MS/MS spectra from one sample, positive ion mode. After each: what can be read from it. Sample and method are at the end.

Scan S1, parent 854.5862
strong (>30%): 184.072
medium (5-30%): 795.499 798.509 671.493 796.495 797.513 146.980 [C2H5NaO4P+] 674.529 673.504 305.973 133.086 104.106 [C5H14NO+] 850.673
weak (<5%): 672.505 799.514 723.542 851.661 651.544 766.547 731.499 675.570 852.577
Annotation: Ion formula probably C45H86NNaO10P+. Another ion of the same compound would help confirm this. Confidence 0.63. Elutes at 562 s.

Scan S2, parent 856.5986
strong (>30%): 184.072 854.561 795.493 797.516 [C44H80KNaO6P+] 673.518 671.501
medium (5-30%): 798.513 [C43H79KNNaO6P+] 674.521 672.504 796.482 146.983 86.097 [C5H12N+] 723.544 675.520 790.566 724.552 191.126 799.501 147.101 [C7H15O3+] 649.507 664.468 284.002
Annotation: Ion formula probably C47H89KNNaO6P+. Another ion of the same compound would help confirm this. Confidence 0.74. Elutes at 564 s.

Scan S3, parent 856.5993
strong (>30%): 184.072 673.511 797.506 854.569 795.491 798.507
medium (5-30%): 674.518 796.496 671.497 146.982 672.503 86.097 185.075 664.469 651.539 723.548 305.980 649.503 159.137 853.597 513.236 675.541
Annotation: Ion formula probably C47H89KNNaO6P+. Another ion of the same compound would help confirm this. Elutes at 565 s.

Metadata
Organism: Homo sapiens
MS platform: maXis
Material: blood serum
Clinical group: inflammatory bowel disease
Study: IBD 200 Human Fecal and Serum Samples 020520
